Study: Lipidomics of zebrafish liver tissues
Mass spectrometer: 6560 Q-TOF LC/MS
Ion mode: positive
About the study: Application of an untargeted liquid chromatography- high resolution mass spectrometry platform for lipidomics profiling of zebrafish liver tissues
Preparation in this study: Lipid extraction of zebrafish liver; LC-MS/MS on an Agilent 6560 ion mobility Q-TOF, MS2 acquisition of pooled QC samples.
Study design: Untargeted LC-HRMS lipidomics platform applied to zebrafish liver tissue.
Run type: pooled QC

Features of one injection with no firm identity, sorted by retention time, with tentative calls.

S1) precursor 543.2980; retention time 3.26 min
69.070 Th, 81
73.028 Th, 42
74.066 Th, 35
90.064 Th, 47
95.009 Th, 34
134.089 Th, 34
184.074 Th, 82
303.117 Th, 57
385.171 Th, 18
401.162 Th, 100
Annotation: Low-mass fragments fit 73.028 C3H5O2+, 69.070 C5H9+. Formula: undetermined. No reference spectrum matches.

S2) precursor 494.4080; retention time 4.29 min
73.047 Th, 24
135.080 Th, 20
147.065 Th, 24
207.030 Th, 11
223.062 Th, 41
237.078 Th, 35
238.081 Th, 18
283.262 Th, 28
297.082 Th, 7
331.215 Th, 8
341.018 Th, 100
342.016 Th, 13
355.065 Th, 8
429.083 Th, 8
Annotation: The ion is C26H56NO7+. A better scan would help confirm this. Some main peaks are unassigned, so the spectrum may be mixed.

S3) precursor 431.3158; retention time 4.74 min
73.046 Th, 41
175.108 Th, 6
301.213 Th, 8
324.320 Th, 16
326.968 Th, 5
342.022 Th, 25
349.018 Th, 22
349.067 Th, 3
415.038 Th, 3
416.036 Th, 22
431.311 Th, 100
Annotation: Ion formula probably C25H44NaO4+. This ion alone may not settle the call. Some main peaks are unassigned, so the spectrum may be mixed.

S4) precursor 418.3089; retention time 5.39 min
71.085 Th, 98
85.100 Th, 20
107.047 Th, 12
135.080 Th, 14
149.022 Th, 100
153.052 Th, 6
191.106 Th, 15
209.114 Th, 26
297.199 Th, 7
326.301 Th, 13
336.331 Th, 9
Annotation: Low-mass fragments fit 85.100 C6H13+, 71.085 C5H11+. Formula: undetermined. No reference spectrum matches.

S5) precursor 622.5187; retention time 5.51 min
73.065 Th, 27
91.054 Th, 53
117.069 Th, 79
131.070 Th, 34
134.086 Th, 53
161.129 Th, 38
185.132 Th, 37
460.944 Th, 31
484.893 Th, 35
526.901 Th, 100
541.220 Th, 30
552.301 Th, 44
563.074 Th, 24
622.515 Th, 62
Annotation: Low-mass fragments fit 91.054 C7H7+. Commonly read as 91.054 (benzyl or tropylium), though other structures fit. Formula: undetermined. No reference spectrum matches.

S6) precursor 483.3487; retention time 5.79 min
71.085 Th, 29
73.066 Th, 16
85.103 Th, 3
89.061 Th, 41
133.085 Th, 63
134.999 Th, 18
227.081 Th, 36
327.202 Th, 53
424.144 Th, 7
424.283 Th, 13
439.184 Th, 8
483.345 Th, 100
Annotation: The ion is C29H48NaO4+. This ion alone may not settle the call.

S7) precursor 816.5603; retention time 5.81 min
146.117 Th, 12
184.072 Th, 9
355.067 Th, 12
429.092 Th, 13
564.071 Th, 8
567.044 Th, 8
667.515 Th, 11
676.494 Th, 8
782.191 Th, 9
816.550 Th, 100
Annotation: Ion formula probably C47H79NO8P+.

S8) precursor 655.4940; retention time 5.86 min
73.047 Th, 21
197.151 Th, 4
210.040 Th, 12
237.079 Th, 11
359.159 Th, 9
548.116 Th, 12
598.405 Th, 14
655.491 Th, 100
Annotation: Ion formula probably C39H68NaO6+. This ion alone may not settle the call.

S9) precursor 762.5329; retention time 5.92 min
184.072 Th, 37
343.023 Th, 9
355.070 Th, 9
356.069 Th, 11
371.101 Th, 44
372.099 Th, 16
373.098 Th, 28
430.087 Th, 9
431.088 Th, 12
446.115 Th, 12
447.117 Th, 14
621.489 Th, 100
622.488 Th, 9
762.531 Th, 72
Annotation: Probably PS 34:1, C40H76NO10P, as [M+H]+.

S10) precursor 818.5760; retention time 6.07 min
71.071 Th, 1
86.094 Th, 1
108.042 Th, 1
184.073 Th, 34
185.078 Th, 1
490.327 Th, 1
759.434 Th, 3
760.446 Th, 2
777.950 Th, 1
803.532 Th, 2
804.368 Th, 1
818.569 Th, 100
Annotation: Ion formula probably C45H82NNaO8P+. This ion alone may not settle the call. Confidence 0.67.

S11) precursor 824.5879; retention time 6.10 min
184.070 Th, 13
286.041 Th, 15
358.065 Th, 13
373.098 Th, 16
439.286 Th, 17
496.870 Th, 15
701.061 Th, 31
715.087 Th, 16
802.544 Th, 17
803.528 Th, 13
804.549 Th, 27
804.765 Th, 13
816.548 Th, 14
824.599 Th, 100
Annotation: Ion formula probably C46H83NO9P+.

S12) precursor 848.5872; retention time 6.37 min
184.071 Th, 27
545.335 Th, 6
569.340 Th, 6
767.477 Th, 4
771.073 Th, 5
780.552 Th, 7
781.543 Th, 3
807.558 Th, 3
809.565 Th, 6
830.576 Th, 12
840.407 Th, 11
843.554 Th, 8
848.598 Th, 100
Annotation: Ion formula probably C48H83NO9P+. A better scan would help confirm this.

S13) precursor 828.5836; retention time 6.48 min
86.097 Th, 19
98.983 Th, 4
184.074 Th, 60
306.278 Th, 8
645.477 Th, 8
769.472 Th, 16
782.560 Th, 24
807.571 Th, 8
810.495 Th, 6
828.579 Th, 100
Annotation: Ion formula probably C45H83NO10P+. Confidence 0.51.
Assigned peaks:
86.097: C5H12N+
98.983: H4O4P+
184.074: C5H15NO4P+
306.278: C20H36NO+
828.579: C45H83NO10P+ precursor

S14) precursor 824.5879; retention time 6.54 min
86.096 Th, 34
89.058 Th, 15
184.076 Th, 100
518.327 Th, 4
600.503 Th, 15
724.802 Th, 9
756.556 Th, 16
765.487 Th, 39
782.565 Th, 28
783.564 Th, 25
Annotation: Probably PC 38:5;O, C46H82NO9P, as [M+H]+. Confidence 0.82.
Assigned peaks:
86.096: C5H12N+
184.076: C12H10NO+
756.556: C42H79NO8P+
782.565: C44H81NO8P+

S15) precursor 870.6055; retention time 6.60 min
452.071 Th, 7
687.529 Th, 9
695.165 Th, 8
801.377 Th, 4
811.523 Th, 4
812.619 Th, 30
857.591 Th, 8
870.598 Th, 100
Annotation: Ion formula probably C49H86NNaO8P+.

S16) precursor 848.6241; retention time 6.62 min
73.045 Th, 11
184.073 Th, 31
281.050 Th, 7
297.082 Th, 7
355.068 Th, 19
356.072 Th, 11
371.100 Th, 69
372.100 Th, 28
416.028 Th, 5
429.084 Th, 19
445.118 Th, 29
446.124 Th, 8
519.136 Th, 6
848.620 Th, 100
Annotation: The ion is C49H87NO8P+.

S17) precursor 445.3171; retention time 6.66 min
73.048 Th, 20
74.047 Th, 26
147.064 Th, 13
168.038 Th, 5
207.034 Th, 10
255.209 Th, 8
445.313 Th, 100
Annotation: The ion is C22H46NaO7+. This ion alone may not settle the call.

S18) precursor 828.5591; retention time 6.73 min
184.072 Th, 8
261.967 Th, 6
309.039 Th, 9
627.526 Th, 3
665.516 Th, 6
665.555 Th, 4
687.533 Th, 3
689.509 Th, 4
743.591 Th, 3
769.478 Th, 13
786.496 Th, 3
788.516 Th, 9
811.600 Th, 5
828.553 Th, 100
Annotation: Ion formula probably C48H79NO8P+. Confidence 0.70.
Assigned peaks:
184.072: C9H12O4+•
665.516: C43H69O5+
687.533: C46H71O4+
769.478: C45H70O8P+
828.553: C48H79NO8P+ precursor

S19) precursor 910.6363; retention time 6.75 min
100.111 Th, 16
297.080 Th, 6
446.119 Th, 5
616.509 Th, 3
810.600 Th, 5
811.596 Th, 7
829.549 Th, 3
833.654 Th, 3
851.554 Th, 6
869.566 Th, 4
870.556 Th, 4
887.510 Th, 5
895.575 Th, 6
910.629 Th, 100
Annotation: Ion formula probably C52H90NNaO8P+. A better scan would help confirm this.

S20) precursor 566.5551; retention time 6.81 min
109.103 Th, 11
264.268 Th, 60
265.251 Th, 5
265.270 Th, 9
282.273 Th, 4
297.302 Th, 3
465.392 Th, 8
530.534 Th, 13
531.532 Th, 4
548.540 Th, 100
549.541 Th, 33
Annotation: A weak lead: Cer 36:1;O2, C36H71NO3, [M+H]+. A better scan would help confirm this. Confidence 0.62.
Assigned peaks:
264.268: C18H34N+
265.251: C18H33O+
548.540: C36H70NO2+

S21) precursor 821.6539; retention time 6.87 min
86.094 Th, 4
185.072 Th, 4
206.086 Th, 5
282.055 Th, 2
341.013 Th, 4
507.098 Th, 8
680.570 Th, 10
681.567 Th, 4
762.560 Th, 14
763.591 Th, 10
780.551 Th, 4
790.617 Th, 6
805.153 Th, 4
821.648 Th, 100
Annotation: The ion is C46H91N2NaO6P+. A better scan would help confirm this.

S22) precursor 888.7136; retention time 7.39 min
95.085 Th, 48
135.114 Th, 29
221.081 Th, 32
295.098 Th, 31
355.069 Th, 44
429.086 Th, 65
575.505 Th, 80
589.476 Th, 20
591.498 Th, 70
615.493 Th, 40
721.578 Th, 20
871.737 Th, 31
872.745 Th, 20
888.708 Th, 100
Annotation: Ion formula probably C57H94NO6+. A better scan would help confirm this. Confidence 0.80.
Assigned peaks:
95.085: C7H11+
221.081: C12H13O4+
295.098: C18H15O4+
591.498: C37H67O5+
615.493: C39H67O5+
721.578: C47H77O5+
888.708: C57H94NO6+ precursor

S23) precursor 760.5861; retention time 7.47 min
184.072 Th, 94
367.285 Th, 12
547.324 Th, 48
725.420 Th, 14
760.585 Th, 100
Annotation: Ion formula probably C42H83NO8P+. A better scan would help confirm this.

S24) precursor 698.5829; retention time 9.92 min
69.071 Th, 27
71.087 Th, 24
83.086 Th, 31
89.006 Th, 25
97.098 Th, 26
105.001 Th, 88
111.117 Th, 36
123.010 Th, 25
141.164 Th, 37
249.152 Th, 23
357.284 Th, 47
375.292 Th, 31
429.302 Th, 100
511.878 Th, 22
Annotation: Low-mass fragments fit 141.164 C10H21+, 111.117 C8H15+, 83.086 C6H11+, 69.071 C5H9+. Formula: undetermined. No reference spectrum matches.

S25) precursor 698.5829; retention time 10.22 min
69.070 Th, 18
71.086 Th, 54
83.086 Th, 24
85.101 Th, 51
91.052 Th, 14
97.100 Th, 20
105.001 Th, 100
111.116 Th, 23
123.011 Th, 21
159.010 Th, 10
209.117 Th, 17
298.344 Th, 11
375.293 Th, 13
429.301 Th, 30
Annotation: Low-mass fragments fit 111.116 C8H15+, 97.100 C7H13+, 85.101 C6H13+, 83.086 C6H11+, 71.086 C5H11+, 69.070 C5H9+. Formula: undetermined. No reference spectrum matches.

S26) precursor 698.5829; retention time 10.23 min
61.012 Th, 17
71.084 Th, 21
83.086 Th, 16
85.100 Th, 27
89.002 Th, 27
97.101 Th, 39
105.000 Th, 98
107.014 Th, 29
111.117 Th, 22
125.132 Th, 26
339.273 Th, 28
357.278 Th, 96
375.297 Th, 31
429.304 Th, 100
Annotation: Low-mass fragments fit 125.132 C9H17+, 111.117 C8H15+, 97.101 C7H13+, 85.100 C6H13+, 83.086 C6H11+. Formula: undetermined. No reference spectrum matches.

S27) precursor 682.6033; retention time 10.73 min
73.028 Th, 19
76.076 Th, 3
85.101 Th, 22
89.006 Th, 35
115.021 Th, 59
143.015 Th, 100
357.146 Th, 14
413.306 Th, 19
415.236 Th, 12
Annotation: Low-mass fragments fit 85.101 C6H13+, 73.028 C3H5O2+. Formula: undetermined. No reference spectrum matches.

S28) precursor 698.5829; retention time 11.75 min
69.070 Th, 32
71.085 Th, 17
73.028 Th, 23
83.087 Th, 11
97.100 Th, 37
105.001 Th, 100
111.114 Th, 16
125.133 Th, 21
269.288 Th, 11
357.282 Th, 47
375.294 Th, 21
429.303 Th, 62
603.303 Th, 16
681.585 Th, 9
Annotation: Low-mass fragments fit 125.133 C9H17+, 97.100 C7H13+, 73.028 C3H5O2+, 71.085 C5H11+, 69.070 C5H9+. Formula: undetermined. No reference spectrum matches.

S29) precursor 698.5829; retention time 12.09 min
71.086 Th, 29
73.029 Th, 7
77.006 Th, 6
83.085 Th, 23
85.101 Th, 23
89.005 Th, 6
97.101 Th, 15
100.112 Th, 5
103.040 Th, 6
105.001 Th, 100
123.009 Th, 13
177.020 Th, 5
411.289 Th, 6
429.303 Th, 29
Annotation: Low-mass fragments fit 103.040 C4H7O3+, 97.101 C7H13+, 85.101 C6H13+, 83.085 C6H11+, 73.029 C3H5O2+, 71.086 C5H11+. Formula: undetermined. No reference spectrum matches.
